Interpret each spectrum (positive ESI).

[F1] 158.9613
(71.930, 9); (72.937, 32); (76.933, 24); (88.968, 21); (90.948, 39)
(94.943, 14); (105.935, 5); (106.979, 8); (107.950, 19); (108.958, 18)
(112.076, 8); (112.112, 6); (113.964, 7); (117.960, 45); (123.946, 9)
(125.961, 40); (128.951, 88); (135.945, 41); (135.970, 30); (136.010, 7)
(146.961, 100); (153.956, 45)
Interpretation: Likely inorganic or metal-containing ion. RT = 8.4 min

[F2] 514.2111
(70.065, 14) C4H8N+; (72.081, 7) C4H10N+; (86.096, 18) C5H12N+; (100.039, 5) C4H6NO2+; (106.065, 100) C7H8N+
(114.103, 5) C5H12N3+; (118.065, 6) C8H8N+; (118.086, 11) C5H12NO2+; (120.081, 6) C8H10N+; (128.053, 19) C6H10NS+
(147.092, 8) C9H11N2+; (160.043, 6) C6H10NO2S+; (163.086, 6) C9H11N2O+; (174.058, 37) C7H12NO2S+; (175.087, 10) C10H11N2O+
(190.097, 5) C10H12N3O+; (191.084, 18) C7H15N2O2S+; (279.114, 6); (307.110, 9) C15H19N2O3S+; (324.137, 34)
(381.159, 7) C17H25N4O4S+; (514.212, 15) C25H32N5O5S+ (precursor)
Interpretation: Likely formula C25H31N5O5S ([M+H]+, ion C25H32N5O5S+). RT = 8.5 min.
Possible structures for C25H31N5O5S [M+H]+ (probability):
- 0.11 CC1(C)SC(CNC(=O)C(NC(=O)CNC(=O)C(N)c2ccccc2)c2ccccc2)NC1C(=O)O (in silico)
- 0.89 none of these

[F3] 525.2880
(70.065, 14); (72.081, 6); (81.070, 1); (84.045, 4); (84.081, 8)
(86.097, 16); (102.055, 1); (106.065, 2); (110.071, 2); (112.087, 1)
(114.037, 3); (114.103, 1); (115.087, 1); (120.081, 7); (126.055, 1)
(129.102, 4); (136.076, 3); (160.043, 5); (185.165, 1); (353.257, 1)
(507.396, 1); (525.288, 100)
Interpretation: Fragments with one fitting formula: 136.076 C8H10NO+, 129.102 C6H13N2O+, 120.081 C8H10N+, 115.087 C5H11N2O+, 110.071 C5H8N3+, 106.065 C7H8N+, 86.097 C5H12N+, 84.081 C5H10N+, 84.045 C4H6NO+, 72.081 C4H10N+, 70.065 C4H8N+. Possible markers: 136.076 (tyrosine immonium), 120.081 (phenylalanine immonium), 86.097 (leucine or isoleucine immonium). RT = 8.4 min

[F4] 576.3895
(70.065, 17) C4H8N+; (72.081, 19) C4H10N+; (84.081, 7) C5H10N+; (85.028, 5) C4H5O2+; (86.096, 27) C5H12N+
(91.039, 5) C3H7O3+; (97.029, 4) C5H5O2+; (105.070, 4) C8H9+; (106.065, 9) C7H8N+; (110.071, 8)
(114.037, 8); (120.081, 5) C8H10N+; (129.103, 4); (133.101, 4) C10H13+; (142.123, 4) C8H16NO+
(145.101, 4) C11H13+; (147.117, 7) C11H15+; (159.116, 6) C12H15+; (160.043, 15); (161.133, 14) C12H17+
(255.211, 22) C19H27+; (576.390, 100) C33H54NO7+ (precursor)
Interpretation: Likely formula C33H53NO7 ([M+H]+, ion C33H54NO7+). Likely class: Steroids and steroid derivatives. A better scan would help confirm this. RT = 8.4 min.
Possible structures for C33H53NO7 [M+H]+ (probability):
- 0.31 3beta-{O-glucopyranosyloxy}-22alphaN-spirosol-5-ene, CC1CCC2(NC1)OC1CC3C4CC=C5CC(OC6OC(CO)C(O)C(O)C6O)CCC5(C)C4CCC3(C)C1C2C
- 0.04 CC1CC(O)C2C(C)C3C(CC4C5CC=C6CC(OC7OC(CO)C(O)C(O)C7O)CCC6(C)C5CCC43C)N2C1
- 0.65 none of these

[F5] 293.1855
(72.081, 8) C4H10N+; (84.044, 29) C4H6NO+; (86.096, 48) C5H12N+; (91.054, 3); (103.054, 3)
(107.049, 3); (110.071, 2); (119.049, 6) C8H7O+; (120.081, 100) C8H10N+; (123.044, 7) C7H7O2+
(136.076, 64) C8H10NO+; (137.046, 2); (146.118, 19) C7H16NO2+; (147.044, 5) C9H7O2+; (165.055, 23) C9H9O3+
(180.102, 23) C10H14NO2+; (182.081, 30) C9H12NO3+; (194.117, 8) C11H16NO2+ (C5H9NO lost); (202.086, 5); (233.165, 3)
(247.108, 29); (293.184, 5) C16H25N2O3+ (precursor)
Interpretation: Likely formula C16H24N2O3 ([M+H]+, ion C16H25N2O3+). Likely class: Carboxylic acids and derivatives. RT = 8.4 min.
Possible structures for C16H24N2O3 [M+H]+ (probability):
- 0.07 COC(=O)C(CC(C)C)NC(=O)C(N)Cc1ccccc1
- 0.04 COC(=O)C(Cc1ccccc1)NC(=O)C(N)CC(C)C
- 0.89 none of these

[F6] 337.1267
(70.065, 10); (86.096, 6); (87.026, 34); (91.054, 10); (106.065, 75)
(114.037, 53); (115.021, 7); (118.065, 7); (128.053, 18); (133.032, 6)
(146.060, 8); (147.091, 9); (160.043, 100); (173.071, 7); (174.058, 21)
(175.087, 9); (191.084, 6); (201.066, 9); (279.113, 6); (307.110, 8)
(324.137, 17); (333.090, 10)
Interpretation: Fragments with one fitting formula: 147.091 C9H11N2+, 118.065 C8H8N+, 106.065 C7H8N+, 91.054 C7H7+, 86.096 C5H12N+, 70.065 C4H8N+. RT = 8.5 min

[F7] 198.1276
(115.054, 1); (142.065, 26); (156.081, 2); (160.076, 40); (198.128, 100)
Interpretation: The ion is C14H16N+. RT = 8.7 min

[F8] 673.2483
(70.065, 69) C4H8N+; (72.081, 25) C4H10N+; (84.045, 9) C4H6NO+; (84.081, 26) C5H10N+; (86.096, 30) C5H12N+
(106.065, 100) C7H8N+; (110.071, 54) C5H8N3+; (120.081, 16) C8H10N+; (128.053, 17) C6H10NS+; (129.102, 17) C6H13N2O+
(136.076, 11) C8H10NO+; (147.092, 10) C9H11N2+; (160.043, 17) C6H10NO2S+; (174.058, 39) C7H12NO2S+; (175.087, 13) C10H11N2O+
(191.085, 24); (201.066, 15); (306.123, 9); (307.110, 13); (324.137, 45)
(334.118, 14); (514.211, 18)
Interpretation: [M+H]+ of C31H40N6O7S2; a weak lead is CC1(C)SC(CNC(=O)C(NC(=O)C(NC(=O)C(N)c2ccccc2)C2NC(C(=O)O)C(C)(C)S2)c2ccccc2)NC1C(=O)O or something close to it. RT = 8.5 min.
Possible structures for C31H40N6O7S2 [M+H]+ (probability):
- 0.62 CC1(C)SC(CNC(=O)C(NC(=O)C(NC(=O)C(N)c2ccccc2)C2NC(C(=O)O)C(C)(C)S2)c2ccccc2)NC1C(=O)O
- 0.38 none of these

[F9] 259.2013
(72.081, 3); (86.096, 100) C5H12N+; (146.118, 32) C7H16NO2+; (168.048, 4); (170.027, 3)
(196.043, 7); (199.180, 3); (214.053, 2); (224.038, 2); (242.048, 6)
(259.201, 4) C13H27N2O3+ (precursor)
Interpretation: [M+H]+ of C13H26N2O3; a weak lead is Leu-leu-ome, COC(=O)C(CC(C)C)NC(=O)C(N)CC(C)C or something close to it. Likely class: Carboxylic acids and derivatives. RT = 8.3 min.
Possible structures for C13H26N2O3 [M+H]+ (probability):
- 0.52 Leu-leu-ome, COC(=O)C(CC(C)C)NC(=O)C(N)CC(C)C
- 0.48 none of these

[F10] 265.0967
(96.081, 1); (167.060, 1); (185.071, 3) C11H9N2O+ (C5H4O lost); (206.084, 26) C14H10N2+•; (207.092, 5) C14H11N2+ (C2H2O2 lost)
(219.092, 6) C15H11N2+ (CH2O2 lost); (235.087, 3) C15H11N2O+ (CH2O lost); (247.086, 15) C16H11N2O+ (H2O lost); (248.094, 1); (248.201, 2)
(265.097, 100) C16H13N2O2+ (precursor)
Interpretation: Likely Perlolyrine, OCc1ccc(-c2nccc3c2[nH]c2ccccc23)o1 (C16H12N2O2, [M+H]+). RT = 8.4 min.
Possible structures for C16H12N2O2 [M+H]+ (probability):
- 0.74 Perlolyrine, OCc1ccc(-c2nccc3c2[nH]c2ccccc23)o1
- 0.26 none of these

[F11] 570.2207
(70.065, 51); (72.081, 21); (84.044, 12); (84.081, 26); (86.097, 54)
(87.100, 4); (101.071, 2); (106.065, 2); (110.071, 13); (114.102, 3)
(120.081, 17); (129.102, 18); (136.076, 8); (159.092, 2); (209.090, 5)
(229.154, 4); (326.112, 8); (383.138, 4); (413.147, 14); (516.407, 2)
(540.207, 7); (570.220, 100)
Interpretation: Fragments with one fitting formula: 136.076 C8H10NO+, 129.102 C6H13N2O+, 120.081 C8H10N+, 114.102 C5H12N3+, 110.071 C5H8N3+, 86.097 C5H12N+, 84.081 C5H10N+, 84.044 C4H6NO+, 72.081 C4H10N+, 70.065 C4H8N+. Possible markers: 136.076 (tyrosine immonium), 120.081 (phenylalanine immonium), 110.071 (histidine immonium). RT = 8.3 min

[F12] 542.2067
(70.065, 16) C4H8N+; (72.081, 9) C4H10N+; (84.081, 6) C5H10N+; (86.096, 15) C5H12N+; (91.054, 8) C7H7+
(106.065, 100) C7H8N+; (110.071, 5) C5H8N3+; (114.037, 6) C5H8NS+; (118.065, 6) C8H8N+; (120.081, 8) C8H10N+
(146.060, 6) C9H8NO+; (148.076, 22) C9H10NO+; (160.043, 16) C6H10NO2S+; (163.087, 8) C9H11N2O+; (173.071, 7) C10H9N2O+
(176.070, 11) C10H10NO2+; (191.082, 6) C10H11N2O2+; (193.097, 45) C10H13N2O2+; (201.066, 10); (259.071, 6)
(279.113, 6); (333.090, 15)
Interpretation: Likely formula C26H31N5O6S ([M+H]+, ion C26H32N5O6S+). RT = 8.2 min

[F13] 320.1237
(70.029, 23) C3H4NO+; (74.024, 8) C2H4NO2+; (86.097, 5) C5H12N+; (118.065, 7) C8H8N+; (130.065, 15) C9H8N+
(132.081, 17) C9H10N+; (143.045, 19) C5H7N2O3+; (144.081, 9) C10H10N+; (146.060, 44) C9H8NO+; (158.084, 11) C10H10N2+•
(159.092, 36) C10H11N2+; (169.076, 6) C11H9N2+; (170.060, 9) C11H8NO+; (183.092, 4) C12H11N2+; (187.087, 4)
(188.071, 100) C11H10NO2+; (205.097, 29) C11H13N2O2+; (256.108, 7) C14H14N3O2+ (CH2O2 + H2O lost); (274.118, 39) C14H16N3O3+ (CH2O2 lost); (284.103, 5) C15H14N3O3+ (2 H2O lost)
(302.113, 4) C15H16N3O4+ (H2O lost); (320.123, 20) C15H18N3O5+ (precursor)
Interpretation: [M+H]+ of C15H17N3O5; a weak lead is NC(CC(=O)NC(Cc1c[nH]c2ccccc12)C(=O)O)C(=O)O or something close to it. Likely class: Carboxylic acids and derivatives. RT = 8.4 min.
Possible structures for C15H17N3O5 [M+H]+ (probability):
- 0.40 NC(CC(=O)NC(Cc1c[nH]c2ccccc12)C(=O)O)C(=O)O
- 0.21 aspartyltryptophan, NC(CC(=O)O)C(=O)NC(Cc1c[nH]c2ccccc12)C(=O)O
- 0.39 none of these

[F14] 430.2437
(70.065, 11) C4H8N+; (72.081, 8) C4H10N+; (81.070, 16) C6H9+; (84.081, 32) C5H10N+; (86.096, 36) C5H12N+
(87.044, 4) C4H7O2+; (87.100, 4); (95.086, 3); (99.044, 16) C5H7O2+; (102.091, 13) C5H12NO+
(115.039, 23) C5H7O3+; (120.081, 4) C8H10N+; (123.117, 29) C9H15+; (129.102, 3); (130.086, 3)
(159.065, 35) C7H11O4+; (176.092, 4); (202.107, 5) C9H16NO4+; (216.123, 100) C10H18NO4+; (222.186, 6) C14H24NO+
(242.139, 4); (430.243, 40) C21H36NO8+ (precursor)
Interpretation: Tentative composition C21H36NO8+. RT = 8.3 min.
Possible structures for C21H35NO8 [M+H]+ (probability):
- 0.14 CC1(C)CC(OC(=O)CCCC(=O)O)CC(C)(C)N1CCOC(=O)CCCC(=O)O (in silico)
- 0.86 none of these

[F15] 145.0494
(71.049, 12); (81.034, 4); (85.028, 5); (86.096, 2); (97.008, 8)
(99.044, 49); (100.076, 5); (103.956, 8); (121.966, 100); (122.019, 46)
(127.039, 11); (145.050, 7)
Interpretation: The ion is C6H9O4+. Much of the strong signal is not assigned to this ion. RT = 8.7 min

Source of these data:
Organism or sample type: Ampelomyces
MS platform: Q Exactive
Preparation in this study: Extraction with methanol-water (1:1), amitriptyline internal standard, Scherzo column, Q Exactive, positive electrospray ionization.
Material: fungal Mycelia
Extract: methanol-water (1:1)
Method: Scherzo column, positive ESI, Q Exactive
Title: Tomato Endophyte Positive Mode
